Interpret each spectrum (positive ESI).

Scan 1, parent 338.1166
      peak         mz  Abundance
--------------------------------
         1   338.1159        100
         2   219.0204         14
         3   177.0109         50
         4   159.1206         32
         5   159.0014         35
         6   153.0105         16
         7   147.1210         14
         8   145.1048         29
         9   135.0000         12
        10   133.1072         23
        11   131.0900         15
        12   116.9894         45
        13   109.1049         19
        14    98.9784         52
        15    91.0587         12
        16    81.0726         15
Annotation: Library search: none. Ranked ion formulas (unconfirmed): C15H20N3O4S+ (score 0.49, explains 82%). Elutes at 7.8 min.

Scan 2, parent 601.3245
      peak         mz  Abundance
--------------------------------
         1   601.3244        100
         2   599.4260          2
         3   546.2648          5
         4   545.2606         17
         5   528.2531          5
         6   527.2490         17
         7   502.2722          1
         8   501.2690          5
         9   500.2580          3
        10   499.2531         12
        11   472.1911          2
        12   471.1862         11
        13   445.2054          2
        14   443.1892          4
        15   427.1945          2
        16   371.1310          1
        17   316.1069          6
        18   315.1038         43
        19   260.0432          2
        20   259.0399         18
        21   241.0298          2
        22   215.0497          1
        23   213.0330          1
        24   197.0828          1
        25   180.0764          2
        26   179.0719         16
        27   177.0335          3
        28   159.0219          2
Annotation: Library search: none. Ranked ion formulas (unconfirmed): C30H49O12+ (score 0.20, explains 95%). Neutral losses: C4H8 to 545.2606. Elutes at 8.2 min.

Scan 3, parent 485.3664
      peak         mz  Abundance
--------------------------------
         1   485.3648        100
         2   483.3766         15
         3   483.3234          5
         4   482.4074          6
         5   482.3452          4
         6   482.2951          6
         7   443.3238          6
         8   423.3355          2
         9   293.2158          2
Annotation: Ion formula probably C29H50NaO4+. Another ion of the same compound would help confirm this. Elutes at 8.2 min.

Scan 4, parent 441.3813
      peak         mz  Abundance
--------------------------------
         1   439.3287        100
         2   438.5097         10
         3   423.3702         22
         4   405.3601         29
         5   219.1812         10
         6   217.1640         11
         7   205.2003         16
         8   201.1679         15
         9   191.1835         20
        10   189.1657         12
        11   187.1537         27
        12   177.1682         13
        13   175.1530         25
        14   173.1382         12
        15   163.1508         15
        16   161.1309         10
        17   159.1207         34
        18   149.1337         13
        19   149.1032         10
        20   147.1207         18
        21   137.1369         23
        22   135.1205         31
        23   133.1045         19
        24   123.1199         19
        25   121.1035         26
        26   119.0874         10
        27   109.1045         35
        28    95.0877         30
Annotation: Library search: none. No confident formula. Neutral losses: H2O to 423.3702, 2 H2O to 405.3601. Fragments with one fitting formula: 149.1337 C11H17+. Elutes at 8.3 min.

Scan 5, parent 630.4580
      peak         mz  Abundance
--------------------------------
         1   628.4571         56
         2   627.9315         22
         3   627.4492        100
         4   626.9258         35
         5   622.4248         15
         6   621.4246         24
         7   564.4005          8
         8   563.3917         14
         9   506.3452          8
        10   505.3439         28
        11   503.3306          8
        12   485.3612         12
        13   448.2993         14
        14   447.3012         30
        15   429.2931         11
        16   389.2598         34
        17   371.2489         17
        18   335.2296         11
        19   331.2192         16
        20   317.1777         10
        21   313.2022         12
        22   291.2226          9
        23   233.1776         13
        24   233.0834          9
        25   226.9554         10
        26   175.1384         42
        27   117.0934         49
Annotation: Ion formula C32H65NNaO9+; adduct and structure open. Another ion of the same compound would help confirm this. Elutes at 8.5 min.

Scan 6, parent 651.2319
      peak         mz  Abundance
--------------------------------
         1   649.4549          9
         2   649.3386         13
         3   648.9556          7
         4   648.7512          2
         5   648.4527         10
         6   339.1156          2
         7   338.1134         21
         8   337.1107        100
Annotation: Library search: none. Ranked ion formulas (unconfirmed): C31H39O15+ (score 0.21, explains 48%). Elutes at 9.2 min.

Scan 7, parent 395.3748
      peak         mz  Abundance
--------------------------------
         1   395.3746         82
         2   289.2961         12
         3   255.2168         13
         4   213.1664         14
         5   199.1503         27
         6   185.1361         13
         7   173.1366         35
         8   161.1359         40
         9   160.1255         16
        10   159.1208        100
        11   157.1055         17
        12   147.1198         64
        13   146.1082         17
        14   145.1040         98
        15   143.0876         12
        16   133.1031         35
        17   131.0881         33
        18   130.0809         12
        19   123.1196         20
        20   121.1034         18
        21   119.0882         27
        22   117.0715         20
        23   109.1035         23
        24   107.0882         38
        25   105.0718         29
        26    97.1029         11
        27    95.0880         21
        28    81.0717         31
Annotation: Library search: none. No confident formula. Fragments with one fitting formula: 97.1029 C7H13+, 81.0717 C6H9+. Elutes at 9.2 min.

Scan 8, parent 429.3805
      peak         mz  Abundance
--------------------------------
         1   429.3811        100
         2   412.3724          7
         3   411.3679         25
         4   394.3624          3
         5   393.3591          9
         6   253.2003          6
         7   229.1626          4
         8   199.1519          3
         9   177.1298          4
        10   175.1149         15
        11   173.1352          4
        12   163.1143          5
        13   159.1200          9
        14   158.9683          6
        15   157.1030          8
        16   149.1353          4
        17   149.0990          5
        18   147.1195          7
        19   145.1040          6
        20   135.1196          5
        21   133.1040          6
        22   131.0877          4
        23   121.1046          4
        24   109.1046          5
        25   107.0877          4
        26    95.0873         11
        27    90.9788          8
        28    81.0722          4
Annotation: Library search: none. No confident formula. Neutral losses: H2O to 411.3679, 2 H2O to 393.3591. Fragments with one fitting formula: 95.0873 C7H11+. Elutes at 9.4 min.

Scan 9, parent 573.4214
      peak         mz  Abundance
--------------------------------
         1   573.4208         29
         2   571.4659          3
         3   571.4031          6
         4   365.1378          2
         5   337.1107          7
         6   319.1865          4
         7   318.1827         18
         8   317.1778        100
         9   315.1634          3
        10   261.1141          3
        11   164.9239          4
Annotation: C33H58NaO6+; most likely C33H58O6 as [M+Na]+. No structure assigned. Some main peaks are unassigned, so the spectrum may be mixed. Elutes at 9.6 min.

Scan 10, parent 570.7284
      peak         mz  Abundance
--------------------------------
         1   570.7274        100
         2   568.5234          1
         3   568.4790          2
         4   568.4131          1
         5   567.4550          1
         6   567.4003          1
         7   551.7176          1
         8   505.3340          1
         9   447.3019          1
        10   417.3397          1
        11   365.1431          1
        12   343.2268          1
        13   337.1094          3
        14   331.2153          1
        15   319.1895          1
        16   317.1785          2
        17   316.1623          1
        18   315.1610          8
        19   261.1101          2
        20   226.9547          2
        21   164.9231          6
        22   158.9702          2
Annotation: Likely inorganic or metal-containing ion. This scan alone may not settle the call. Estimated probability 0.73. Elutes at 9.9 min.

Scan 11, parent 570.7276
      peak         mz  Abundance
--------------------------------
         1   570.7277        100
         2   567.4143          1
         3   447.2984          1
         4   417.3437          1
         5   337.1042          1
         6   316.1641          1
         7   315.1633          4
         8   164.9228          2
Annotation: Likely inorganic or metal-containing ion. This scan alone may not settle the call. Estimated probability 0.72. Elutes at 10.0 min.

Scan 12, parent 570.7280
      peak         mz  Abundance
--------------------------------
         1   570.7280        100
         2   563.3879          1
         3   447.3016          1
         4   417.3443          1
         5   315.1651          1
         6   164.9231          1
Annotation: Likely inorganic or metal-containing ion. This scan alone may not settle the call. Estimated probability 0.75. Elutes at 10.0 min.

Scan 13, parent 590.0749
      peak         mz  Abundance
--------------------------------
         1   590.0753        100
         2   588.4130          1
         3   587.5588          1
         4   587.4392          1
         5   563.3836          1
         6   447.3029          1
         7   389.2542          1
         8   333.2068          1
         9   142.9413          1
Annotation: Likely inorganic or metal-containing ion. This scan alone may not settle the call. Estimated probability 0.78. Elutes at 10.2 min.

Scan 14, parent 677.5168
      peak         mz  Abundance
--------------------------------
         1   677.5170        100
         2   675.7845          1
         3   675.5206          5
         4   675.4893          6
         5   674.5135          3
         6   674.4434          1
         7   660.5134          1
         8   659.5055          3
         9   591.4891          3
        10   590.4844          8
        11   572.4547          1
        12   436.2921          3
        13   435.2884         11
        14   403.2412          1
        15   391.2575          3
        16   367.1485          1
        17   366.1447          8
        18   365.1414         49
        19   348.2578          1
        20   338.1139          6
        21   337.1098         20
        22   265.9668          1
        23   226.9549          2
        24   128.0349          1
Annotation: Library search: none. Ranked ion formulas (unconfirmed): C37H74O8P+ (score 0.68, explains 78%). Top candidate: [M+H]+ of C37H73O8P. If C37H74O8P+: fragments: 659.5055 C37H72O7P+, 435.2884 C22H44O6P+, 391.2575 C20H40O5P+. Elutes at 10.4 min.

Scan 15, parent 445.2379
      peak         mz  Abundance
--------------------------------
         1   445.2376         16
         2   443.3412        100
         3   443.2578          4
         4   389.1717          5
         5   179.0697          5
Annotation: Ion formula probably C20H39NaO7P+. This scan alone may not settle the call. Some main peaks are unassigned, so the spectrum may be mixed. Elutes at 10.5 min.

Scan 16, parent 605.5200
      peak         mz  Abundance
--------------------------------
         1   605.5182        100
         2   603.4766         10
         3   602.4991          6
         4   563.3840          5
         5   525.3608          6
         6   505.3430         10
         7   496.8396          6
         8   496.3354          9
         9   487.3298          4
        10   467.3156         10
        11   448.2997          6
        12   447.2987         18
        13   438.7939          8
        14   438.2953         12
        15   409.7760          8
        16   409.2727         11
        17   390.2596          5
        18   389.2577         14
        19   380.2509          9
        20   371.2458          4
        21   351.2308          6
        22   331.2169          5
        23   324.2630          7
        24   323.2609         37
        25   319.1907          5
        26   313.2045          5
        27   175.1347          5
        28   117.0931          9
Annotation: Ion formula probably C36H70NaO5+. Another ion of the same compound would help confirm this. Elutes at 10.5 min.

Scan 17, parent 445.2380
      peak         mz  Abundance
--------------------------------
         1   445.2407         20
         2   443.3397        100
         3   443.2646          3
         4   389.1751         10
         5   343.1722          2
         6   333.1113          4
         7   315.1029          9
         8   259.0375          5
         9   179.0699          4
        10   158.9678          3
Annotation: Ion formula probably C20H39NaO7P+. This scan alone may not settle the call. Some main peaks are unassigned, so the spectrum may be mixed. Elutes at 10.6 min.

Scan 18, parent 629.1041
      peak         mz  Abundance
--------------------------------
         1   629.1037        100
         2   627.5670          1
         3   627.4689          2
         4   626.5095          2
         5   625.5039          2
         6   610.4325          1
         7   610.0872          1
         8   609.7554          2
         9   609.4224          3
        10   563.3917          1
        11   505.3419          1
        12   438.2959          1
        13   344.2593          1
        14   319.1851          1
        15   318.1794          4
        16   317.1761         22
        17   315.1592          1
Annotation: Likely inorganic or metal-containing ion. This scan alone may not settle the call. Estimated probability 0.53. Elutes at 10.6 min.

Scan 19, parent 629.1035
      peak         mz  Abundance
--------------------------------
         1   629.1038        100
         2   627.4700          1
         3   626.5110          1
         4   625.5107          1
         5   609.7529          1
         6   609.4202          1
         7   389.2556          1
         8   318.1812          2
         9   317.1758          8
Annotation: Likely inorganic or metal-containing ion. This scan alone may not settle the call. Estimated probability 0.58. Elutes at 10.6 min.

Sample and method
Organism: Homo sapiens
MS platform: impact
Extract: methanol-water (1:1)
Method: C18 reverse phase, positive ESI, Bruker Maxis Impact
Clinical group: healthy
Material: feces
Dataset: SEED Grants - - Fecal
